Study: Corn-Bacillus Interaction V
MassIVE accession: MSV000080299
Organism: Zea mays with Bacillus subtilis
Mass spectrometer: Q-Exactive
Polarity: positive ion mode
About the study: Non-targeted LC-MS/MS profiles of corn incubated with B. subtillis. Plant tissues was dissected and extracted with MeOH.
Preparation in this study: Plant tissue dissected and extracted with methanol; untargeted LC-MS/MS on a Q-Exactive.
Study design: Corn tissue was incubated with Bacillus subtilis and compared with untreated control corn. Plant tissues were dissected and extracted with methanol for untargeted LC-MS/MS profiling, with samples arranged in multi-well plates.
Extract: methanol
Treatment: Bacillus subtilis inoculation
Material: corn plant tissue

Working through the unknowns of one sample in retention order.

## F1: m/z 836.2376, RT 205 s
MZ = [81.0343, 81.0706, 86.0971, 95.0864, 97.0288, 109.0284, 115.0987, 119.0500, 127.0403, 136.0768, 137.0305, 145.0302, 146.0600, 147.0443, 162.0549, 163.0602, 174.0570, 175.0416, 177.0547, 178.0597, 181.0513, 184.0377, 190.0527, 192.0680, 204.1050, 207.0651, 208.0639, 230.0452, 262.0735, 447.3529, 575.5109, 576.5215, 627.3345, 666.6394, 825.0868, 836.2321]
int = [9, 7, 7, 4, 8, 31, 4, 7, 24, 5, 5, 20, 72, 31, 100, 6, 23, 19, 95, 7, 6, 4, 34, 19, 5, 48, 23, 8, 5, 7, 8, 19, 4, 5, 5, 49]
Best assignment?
Small ions: 97.0288 C5H5O2+, 86.0971 C5H12N+, 81.0706 C6H9+, 81.0343 C5H5O+. Formula: undetermined. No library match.

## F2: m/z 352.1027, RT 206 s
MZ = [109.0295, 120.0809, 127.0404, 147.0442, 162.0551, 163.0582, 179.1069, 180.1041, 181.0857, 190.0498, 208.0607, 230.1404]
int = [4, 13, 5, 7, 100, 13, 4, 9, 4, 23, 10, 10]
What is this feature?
Neutral losses: C6H10O5 to 190.0498. Small ions: 120.0809 C8H10N+. Formula: undetermined. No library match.

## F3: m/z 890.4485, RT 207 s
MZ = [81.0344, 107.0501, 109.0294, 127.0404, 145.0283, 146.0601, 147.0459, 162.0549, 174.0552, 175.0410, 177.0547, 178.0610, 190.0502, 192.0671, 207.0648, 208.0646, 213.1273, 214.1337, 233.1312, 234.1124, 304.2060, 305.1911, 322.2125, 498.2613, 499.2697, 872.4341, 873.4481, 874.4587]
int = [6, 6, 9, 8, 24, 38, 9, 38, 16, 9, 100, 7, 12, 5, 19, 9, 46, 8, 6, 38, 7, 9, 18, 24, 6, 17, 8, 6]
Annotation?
Small ions: 109.0294 C6H5O2+, 107.0501 C7H7O+, 81.0344 C5H5O+. Formula: undetermined. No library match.

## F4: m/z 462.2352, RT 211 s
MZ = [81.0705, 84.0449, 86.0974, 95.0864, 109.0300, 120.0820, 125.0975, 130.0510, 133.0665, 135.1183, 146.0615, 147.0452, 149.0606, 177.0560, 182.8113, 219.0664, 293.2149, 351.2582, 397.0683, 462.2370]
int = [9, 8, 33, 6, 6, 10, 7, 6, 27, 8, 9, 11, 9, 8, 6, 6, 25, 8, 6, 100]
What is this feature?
Small ions: 95.0864 C7H11+, 86.0974 C5H12N+, 84.0449 C4H6NO+, 81.0705 C6H9+. Commonly read as 86.0974 (leucine or isoleucine immonium), 84.0449 (glutamate or glutamine fragment), though other structures fit. Formula: undetermined. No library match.

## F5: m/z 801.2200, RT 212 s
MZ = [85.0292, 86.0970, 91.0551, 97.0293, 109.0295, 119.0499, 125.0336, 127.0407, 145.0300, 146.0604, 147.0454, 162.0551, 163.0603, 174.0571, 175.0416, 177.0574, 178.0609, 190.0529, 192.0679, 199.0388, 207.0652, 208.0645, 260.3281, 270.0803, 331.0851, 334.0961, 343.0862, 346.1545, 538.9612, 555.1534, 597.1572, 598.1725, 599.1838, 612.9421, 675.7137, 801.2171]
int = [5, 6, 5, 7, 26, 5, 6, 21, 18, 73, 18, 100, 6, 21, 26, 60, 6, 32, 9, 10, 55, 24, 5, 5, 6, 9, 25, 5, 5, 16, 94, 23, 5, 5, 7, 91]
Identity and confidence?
Small ions: 97.0293 C5H5O2+, 91.0551 C7H7+, 86.0970 C5H12N+. Formula: undetermined. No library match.

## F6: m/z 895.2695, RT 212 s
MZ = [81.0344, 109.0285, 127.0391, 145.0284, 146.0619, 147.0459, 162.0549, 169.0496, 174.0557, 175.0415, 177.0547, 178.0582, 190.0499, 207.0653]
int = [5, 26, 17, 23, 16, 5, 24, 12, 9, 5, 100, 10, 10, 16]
ion = ["C5H5O+", "C6H5O2+", "C6H7O3+", "C9H5O2+", "", "", "", "C8H9O4+", "", "", "C10H9O3+", "", "", "C11H11O4+"]
What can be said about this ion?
Tentative composition C44H47O20+.

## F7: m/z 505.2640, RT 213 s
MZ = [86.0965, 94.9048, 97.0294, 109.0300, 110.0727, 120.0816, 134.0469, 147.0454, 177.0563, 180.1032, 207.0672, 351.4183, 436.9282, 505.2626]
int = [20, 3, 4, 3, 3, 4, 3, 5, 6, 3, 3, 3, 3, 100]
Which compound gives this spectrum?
Small ions: 120.0816 C8H10N+, 97.0294 C5H5O2+, 86.0965 C5H12N+. Commonly read as 120.0816 (phenylalanine immonium), 86.0965 (leucine or isoleucine immonium), though other structures fit. Formula: undetermined. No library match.

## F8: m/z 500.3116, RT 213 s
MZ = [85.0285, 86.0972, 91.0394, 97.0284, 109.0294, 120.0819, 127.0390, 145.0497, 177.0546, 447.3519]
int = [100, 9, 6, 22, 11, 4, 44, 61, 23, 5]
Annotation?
Small ions: 109.0294 C6H5O2+, 91.0394 C3H7O3+, 86.0972 C5H12N+, 85.0285 C4H5O2+. Ranked ion formulas (unconfirmed): C28H42N3O5+ (score 0.20, explains 80%). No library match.

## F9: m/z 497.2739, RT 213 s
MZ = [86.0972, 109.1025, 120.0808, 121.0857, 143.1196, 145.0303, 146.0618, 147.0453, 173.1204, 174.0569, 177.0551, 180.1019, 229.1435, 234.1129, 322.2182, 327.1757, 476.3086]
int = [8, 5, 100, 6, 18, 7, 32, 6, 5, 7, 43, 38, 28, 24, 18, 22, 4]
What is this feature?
Small ions: 120.0808 C8H10N+, 86.0972 C5H12N+. Commonly read as 120.0808 (phenylalanine immonium), though other structures fit. Formula: undetermined. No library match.

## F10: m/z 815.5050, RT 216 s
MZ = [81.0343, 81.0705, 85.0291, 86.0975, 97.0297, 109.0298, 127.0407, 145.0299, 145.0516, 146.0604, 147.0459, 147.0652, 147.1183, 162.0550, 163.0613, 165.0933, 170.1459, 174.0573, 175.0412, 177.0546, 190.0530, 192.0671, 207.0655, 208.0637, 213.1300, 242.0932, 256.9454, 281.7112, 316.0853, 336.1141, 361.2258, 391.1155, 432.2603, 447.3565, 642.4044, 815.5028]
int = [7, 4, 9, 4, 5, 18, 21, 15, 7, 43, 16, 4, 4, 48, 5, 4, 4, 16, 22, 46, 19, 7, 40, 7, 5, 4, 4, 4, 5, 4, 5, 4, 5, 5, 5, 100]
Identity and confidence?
Small ions: 85.0291 C4H5O2+, 81.0705 C6H9+, 81.0343 C5H5O+. Formula: undetermined. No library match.

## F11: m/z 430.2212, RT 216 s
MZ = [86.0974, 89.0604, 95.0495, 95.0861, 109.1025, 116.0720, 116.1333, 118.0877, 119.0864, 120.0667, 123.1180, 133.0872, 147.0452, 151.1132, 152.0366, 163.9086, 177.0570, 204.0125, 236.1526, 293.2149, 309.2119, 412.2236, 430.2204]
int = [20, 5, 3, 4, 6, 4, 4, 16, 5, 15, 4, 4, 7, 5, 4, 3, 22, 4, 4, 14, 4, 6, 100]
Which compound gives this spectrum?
Small ions: 119.0864 C9H11+, 95.0861 C7H11+, 95.0495 C6H7O+, 89.0604 C4H9O2+, 86.0974 C5H12N+. Commonly read as 89.0604 (polyethylene glycol unit), 86.0974 (leucine or isoleucine immonium), though other structures fit. Formula: undetermined. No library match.

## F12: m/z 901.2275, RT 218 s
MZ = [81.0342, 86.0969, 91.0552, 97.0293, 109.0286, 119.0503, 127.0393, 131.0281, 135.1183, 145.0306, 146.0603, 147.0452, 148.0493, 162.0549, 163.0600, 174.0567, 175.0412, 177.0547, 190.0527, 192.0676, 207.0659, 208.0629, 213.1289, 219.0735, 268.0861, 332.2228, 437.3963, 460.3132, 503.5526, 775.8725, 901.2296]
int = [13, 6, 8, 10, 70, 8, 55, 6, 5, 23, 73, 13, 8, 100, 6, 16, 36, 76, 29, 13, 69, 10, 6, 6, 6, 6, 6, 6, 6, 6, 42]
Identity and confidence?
Small ions: 127.0393 C6H7O3+, 109.0286 C6H5O2+, 97.0293 C5H5O2+, 91.0552 C7H7+, 86.0969 C5H12N+, 81.0342 C5H5O+. Formula: undetermined. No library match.

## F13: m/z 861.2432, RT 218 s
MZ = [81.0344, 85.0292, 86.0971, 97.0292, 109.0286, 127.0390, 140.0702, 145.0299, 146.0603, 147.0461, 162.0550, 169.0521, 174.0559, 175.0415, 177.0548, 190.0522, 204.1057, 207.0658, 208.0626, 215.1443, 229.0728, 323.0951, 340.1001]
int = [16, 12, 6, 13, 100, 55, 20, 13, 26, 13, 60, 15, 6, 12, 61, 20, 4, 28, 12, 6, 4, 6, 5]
ion = ["C5H5O+", "C4H5O2+", "", "C5H5O2+", "C6H5O2+", "C6H7O3+", "", "", "", "", "", "", "", "", "C10H9O3+", "", "", "C11H11O4+", "", "C15H19O+", "", "C10H20NaO10+", ""]
Which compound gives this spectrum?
Tentative composition C38H46NaO21+. Another ion of the same compound would help confirm this.

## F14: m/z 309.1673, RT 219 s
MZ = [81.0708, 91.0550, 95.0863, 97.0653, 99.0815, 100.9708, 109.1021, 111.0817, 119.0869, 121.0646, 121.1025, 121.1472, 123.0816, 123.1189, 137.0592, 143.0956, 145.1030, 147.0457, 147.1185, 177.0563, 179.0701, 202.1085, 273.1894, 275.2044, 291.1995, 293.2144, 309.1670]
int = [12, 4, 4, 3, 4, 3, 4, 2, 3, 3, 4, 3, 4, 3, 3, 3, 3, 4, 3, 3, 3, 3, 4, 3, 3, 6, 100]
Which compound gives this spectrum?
Tentative composition C15H26NaO5+. A better scan would help confirm this.

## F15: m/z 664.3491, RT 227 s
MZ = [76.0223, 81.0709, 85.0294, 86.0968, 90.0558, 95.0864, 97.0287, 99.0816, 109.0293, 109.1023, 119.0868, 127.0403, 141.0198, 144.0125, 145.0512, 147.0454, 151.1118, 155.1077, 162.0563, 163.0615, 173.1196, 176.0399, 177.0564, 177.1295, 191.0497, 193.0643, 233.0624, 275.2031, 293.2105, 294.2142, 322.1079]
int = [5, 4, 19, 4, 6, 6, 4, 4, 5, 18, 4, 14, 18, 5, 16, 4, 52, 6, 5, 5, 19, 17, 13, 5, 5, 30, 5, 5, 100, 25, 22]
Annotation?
Small ions: 155.1077 C9H15O2+, 95.0864 C7H11+, 90.0558 C3H8NO2+, 85.0294 C4H5O2+. Formula: undetermined. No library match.
